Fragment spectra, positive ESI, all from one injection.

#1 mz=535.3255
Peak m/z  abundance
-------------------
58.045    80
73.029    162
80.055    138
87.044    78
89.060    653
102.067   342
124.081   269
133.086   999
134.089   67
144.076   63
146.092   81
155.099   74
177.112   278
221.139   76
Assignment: By mass alone: 89.060 C4H9O2+, 87.044 C4H7O2+, 73.029 C3H5O2+. Possible markers: 89.060 (polyethylene glycol unit). Eluted at 4.3 min.

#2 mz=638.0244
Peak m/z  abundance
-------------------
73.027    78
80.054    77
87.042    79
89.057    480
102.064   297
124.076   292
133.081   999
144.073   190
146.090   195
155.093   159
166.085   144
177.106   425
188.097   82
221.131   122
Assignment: By mass alone: 73.027 C3H5O2+. Eluted at 4.5 min.

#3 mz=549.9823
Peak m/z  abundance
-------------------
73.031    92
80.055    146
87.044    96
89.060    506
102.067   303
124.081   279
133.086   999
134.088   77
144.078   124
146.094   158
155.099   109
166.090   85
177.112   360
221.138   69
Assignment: By mass alone: 89.060 C4H9O2+, 87.044 C4H7O2+. Possible markers: 89.060 (polyethylene glycol unit). Eluted at 4.3 min.

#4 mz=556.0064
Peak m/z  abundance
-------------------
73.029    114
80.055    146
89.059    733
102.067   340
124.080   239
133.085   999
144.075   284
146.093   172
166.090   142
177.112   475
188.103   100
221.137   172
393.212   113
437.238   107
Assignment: By mass alone: 89.059 C4H9O2+, 73.029 C3H5O2+. Possible markers: 89.059 (polyethylene glycol unit). Eluted at 4.4 min.

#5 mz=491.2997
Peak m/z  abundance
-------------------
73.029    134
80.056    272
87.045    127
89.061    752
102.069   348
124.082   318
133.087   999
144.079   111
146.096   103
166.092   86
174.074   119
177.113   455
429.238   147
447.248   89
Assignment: By mass alone: 89.061 C4H9O2+, 87.045 C4H7O2+, 73.029 C3H5O2+. Possible markers: 89.061 (polyethylene glycol unit). Eluted at 4.3 min.

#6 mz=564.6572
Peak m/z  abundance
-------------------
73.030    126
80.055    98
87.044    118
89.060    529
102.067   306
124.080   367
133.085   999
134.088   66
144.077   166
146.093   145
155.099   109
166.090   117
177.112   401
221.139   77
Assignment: By mass alone: 89.060 C4H9O2+, 87.044 C4H7O2+. Possible markers: 89.060 (polyethylene glycol unit). Eluted at 4.4 min.

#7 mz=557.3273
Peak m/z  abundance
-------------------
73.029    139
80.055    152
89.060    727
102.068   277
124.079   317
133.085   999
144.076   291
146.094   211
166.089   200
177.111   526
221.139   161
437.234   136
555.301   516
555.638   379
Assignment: By mass alone: 89.060 C4H9O2+, 73.029 C3H5O2+. Possible markers: 89.060 (polyethylene glycol unit). Eluted at 4.4 min.

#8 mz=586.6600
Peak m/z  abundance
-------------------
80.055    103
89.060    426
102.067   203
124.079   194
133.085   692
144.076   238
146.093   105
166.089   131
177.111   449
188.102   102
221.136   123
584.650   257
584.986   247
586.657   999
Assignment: By mass alone: 89.060 C4H9O2+. Possible markers: 89.060 (polyethylene glycol unit). Eluted at 4.4 min.

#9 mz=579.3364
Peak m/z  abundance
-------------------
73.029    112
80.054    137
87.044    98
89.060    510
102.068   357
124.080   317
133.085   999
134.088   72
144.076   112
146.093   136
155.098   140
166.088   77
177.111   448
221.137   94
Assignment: By mass alone: 89.060 C4H9O2+, 87.044 C4H7O2+, 73.029 C3H5O2+. Possible markers: 89.060 (polyethylene glycol unit). Eluted at 4.4 min.

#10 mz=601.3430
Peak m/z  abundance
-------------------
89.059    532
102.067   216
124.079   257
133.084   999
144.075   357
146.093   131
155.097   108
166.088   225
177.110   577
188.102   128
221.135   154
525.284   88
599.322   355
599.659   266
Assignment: By mass alone: 89.059 C4H9O2+. Possible markers: 89.059 (polyethylene glycol unit). Eluted at 4.4 min.

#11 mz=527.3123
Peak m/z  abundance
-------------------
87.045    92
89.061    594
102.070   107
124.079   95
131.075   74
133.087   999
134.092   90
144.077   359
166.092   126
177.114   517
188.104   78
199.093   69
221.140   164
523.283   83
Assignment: Tentative composition C30H43N2O6+. This ion alone may not settle the call. Estimated probability 0.50. Eluted at 3.9 min.
Peak formulas, by exact mass: 87.045 = C4H7O2+; 199.093 = C5H15N2O6+

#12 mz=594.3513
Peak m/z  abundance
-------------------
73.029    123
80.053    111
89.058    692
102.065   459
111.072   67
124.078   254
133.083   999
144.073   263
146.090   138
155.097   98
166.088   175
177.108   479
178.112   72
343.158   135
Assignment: By mass alone: 89.058 C4H9O2+, 73.029 C3H5O2+. Possible markers: 89.058 (polyethylene glycol unit). Eluted at 4.4 min.

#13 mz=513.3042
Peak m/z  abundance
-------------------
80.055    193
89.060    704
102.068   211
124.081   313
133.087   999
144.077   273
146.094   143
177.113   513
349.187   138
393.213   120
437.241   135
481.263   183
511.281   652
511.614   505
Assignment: By mass alone: 89.060 C4H9O2+. Possible markers: 89.060 (polyethylene glycol unit). Eluted at 4.3 min.

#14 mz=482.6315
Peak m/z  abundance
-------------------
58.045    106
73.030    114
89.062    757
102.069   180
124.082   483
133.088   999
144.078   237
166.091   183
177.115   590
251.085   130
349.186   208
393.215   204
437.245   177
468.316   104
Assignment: By mass alone: 73.030 C3H5O2+. Eluted at 4.2 min.

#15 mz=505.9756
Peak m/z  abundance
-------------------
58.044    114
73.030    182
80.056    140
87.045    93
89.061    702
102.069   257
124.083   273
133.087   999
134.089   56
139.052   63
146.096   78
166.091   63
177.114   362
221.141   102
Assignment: By mass alone: 87.045 C4H7O2+. Eluted at 4.3 min.

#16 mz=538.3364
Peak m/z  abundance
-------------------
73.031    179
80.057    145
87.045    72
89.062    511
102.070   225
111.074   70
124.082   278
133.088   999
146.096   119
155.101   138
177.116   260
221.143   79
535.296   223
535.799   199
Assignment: By mass alone: 87.045 C4H7O2+. Eluted at 4.0 min.

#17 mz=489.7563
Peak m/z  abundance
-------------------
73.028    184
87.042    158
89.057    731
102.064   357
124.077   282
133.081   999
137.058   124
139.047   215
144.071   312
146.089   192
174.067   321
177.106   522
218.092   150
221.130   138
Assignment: By mass alone: 73.028 C3H5O2+. Eluted at 4.5 min.

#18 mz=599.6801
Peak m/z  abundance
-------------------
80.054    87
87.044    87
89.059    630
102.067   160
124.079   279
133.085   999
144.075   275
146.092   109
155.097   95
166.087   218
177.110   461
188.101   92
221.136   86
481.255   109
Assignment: By mass alone: 89.059 C4H9O2+, 87.044 C4H7O2+. Possible markers: 89.059 (polyethylene glycol unit). Eluted at 4.4 min.

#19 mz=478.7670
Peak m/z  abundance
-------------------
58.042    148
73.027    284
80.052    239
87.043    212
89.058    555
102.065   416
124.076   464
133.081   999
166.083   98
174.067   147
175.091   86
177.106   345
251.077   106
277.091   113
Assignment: By mass alone: 102.065 C3H8N3O+, 87.043 C4H7O2+, 73.027 C3H5O2+. Eluted at 4.5 min.

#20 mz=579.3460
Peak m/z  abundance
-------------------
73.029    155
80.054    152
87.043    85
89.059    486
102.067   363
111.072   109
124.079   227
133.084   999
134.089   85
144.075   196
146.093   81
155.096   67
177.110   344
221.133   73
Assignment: By mass alone: 89.059 C4H9O2+, 87.043 C4H7O2+, 73.029 C3H5O2+. Possible markers: 89.059 (polyethylene glycol unit). Eluted at 4.4 min.

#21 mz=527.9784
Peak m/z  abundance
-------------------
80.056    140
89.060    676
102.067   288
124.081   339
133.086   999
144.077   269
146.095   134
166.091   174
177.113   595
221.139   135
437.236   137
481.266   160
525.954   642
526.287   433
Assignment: By mass alone: 89.060 C4H9O2+. Possible markers: 89.060 (polyethylene glycol unit). Eluted at 4.3 min.

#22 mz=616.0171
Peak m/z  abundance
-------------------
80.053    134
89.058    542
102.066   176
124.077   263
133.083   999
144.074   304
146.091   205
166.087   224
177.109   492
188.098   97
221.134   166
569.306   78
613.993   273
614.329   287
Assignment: By mass alone: 89.058 C4H9O2+. Possible markers: 89.058 (polyethylene glycol unit). Eluted at 4.4 min.

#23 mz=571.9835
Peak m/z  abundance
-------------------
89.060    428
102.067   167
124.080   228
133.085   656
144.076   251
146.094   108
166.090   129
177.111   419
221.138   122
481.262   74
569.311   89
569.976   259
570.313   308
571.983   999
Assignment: By mass alone: 89.060 C4H9O2+. Possible markers: 89.060 (polyethylene glycol unit). Eluted at 4.4 min.

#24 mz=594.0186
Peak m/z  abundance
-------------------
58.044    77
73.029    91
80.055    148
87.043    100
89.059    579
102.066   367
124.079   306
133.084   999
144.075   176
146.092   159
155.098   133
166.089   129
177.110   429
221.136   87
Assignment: By mass alone: 89.059 C4H9O2+, 87.043 C4H7O2+, 73.029 C3H5O2+. Possible markers: 89.059 (polyethylene glycol unit). Eluted at 4.4 min.

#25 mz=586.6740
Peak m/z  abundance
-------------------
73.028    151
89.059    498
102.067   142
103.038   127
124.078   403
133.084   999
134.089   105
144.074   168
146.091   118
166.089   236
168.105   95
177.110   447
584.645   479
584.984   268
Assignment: By mass alone: 103.038 C4H7O3+, 89.059 C4H9O2+, 73.028 C3H5O2+. Possible markers: 89.059 (polyethylene glycol unit). Eluted at 4.4 min.

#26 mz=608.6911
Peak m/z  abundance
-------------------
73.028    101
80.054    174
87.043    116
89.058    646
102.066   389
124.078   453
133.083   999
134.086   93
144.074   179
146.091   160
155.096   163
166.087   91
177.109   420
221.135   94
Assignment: By mass alone: 89.058 C4H9O2+, 87.043 C4H7O2+, 73.028 C3H5O2+. Possible markers: 89.058 (polyethylene glycol unit). Eluted at 4.4 min.

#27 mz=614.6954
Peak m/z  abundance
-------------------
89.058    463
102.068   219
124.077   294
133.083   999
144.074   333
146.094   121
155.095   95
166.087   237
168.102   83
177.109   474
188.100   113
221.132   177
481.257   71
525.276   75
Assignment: Unknown. Eluted at 4.5 min.

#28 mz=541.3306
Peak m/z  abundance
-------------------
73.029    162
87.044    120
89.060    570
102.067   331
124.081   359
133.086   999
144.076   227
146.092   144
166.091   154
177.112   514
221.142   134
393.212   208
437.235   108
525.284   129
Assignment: By mass alone: 89.060 C4H9O2+, 87.044 C4H7O2+, 73.029 C3H5O2+. Possible markers: 89.060 (polyethylene glycol unit). Eluted at 4.3 min.

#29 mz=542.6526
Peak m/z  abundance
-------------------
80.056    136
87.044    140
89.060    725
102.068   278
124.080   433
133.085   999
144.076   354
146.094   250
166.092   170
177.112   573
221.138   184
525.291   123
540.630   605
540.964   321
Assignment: By mass alone: 89.060 C4H9O2+, 87.044 C4H7O2+. Possible markers: 89.060 (polyethylene glycol unit). Eluted at 4.3 min.

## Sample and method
Source: Homo sapiens
Acquired on: impact
Sample metadata: material: feces; treatment: surgery (ileocolonic resection or colectomy); clinical group: Crohn's disease
Study: SEED Grants - IBD Fecal
